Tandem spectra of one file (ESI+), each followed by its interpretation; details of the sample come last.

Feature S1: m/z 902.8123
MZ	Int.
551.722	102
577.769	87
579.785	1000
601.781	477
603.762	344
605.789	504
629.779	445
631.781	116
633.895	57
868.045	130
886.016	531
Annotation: Tentative composition C57H108NO6+. Retention 4315 s.

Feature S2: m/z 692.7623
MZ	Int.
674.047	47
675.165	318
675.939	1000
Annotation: Likely inorganic or metal-containing ion. This scan alone may not settle the call. (p = 0.74). Retention 4297 s.

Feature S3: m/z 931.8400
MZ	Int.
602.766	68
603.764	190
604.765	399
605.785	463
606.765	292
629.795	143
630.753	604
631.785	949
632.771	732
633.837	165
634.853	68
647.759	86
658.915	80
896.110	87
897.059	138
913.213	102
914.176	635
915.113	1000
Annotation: Composition C58H111N2O6+; not identified further. Another ion of the same compound would help confirm this. Retention 4300 s.

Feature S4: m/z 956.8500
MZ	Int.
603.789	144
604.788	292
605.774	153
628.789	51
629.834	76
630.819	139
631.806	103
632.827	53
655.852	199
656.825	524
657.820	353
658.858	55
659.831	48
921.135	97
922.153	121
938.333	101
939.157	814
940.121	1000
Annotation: Tentative composition C61H112NO6+. What was isolated is the M+2 isotope of that ion. Retention 4308 s.

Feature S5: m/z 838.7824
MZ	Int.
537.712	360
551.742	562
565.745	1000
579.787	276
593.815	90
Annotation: Tentative composition C52H104NO6+. Retention 4306 s.

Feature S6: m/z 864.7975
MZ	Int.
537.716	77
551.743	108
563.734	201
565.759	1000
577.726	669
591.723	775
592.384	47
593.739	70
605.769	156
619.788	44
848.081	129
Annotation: Composition C54H106NO6+; not identified further. This scan alone may not settle the call. Retention 4305 s.

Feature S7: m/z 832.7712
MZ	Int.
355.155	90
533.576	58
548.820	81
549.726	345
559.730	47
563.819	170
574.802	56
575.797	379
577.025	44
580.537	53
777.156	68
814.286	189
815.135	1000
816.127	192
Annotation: Tentative composition C53H102NO5+. This scan alone may not settle the call. Retention 4303 s.

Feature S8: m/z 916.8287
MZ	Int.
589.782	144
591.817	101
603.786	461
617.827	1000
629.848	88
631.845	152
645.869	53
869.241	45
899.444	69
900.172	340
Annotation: Tentative composition C58H110NO6+. Some main peaks are unassigned, so the spectrum may be mixed. Retention 4312 s.

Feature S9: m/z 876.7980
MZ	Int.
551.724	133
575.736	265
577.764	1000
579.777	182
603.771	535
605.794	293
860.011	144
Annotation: Tentative composition C55H106NO6+. Retention 4302 s.

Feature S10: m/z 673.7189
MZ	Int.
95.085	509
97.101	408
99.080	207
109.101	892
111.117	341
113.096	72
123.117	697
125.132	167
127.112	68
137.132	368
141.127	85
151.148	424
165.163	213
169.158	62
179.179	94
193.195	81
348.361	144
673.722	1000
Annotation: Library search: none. Ranked ion formulas (unconfirmed): C47H93O+ 0.44. Fragments with one fitting formula: 165.163 C12H21+, 151.148 C11H19+, 137.132 C10H17+, 127.112 C8H15O+, 125.132 C9H17+, 123.117 C9H15+, 111.117 C8H15+, 109.101 C8H13+, 97.101 C7H13+, 95.085 C7H11+. Retention 4308 s.

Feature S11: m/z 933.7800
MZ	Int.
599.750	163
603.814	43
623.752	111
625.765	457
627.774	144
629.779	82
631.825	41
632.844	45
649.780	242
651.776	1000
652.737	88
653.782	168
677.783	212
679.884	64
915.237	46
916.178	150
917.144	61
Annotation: Tentative composition C59H106NaO6+. Another ion of the same compound would help confirm this. Retention 4307 s.

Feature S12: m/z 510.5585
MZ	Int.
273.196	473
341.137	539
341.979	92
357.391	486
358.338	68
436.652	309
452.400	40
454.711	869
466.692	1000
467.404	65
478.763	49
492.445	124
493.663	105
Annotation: Composition C34H72NO+; not identified further. This scan alone may not settle the call. Retention 4293 s.

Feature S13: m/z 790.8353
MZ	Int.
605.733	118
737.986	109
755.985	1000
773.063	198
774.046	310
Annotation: Tentative composition C53H108NO2+. This scan alone may not settle the call. Some main peaks are unassigned, so the spectrum may be mixed. Retention 4299 s.

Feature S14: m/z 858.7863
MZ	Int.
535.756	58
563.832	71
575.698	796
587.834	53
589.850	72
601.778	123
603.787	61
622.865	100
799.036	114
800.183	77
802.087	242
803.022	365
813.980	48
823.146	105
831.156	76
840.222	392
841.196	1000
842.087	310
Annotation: Tentative composition C55H104NO5+. This scan alone may not settle the call. Retention 4306 s.

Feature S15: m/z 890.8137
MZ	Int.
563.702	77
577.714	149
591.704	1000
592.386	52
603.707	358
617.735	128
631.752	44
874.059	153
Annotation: Tentative composition C56H108NO6+. Retention 4305 s.

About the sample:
Sample origin: Homo sapiens
Mass spectrometer: LTQ Orbitrap Velos
Preparation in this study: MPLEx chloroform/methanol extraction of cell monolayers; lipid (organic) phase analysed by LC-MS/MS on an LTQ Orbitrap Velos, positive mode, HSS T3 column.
Sample: treatment: icMERS-CoV infection; method: lipidomics LC-MS/MS positive mode, HSS T3 column, LTQ Orbitrap Velos; time: 12 h; material: primary human airway epithelial cells
Dataset: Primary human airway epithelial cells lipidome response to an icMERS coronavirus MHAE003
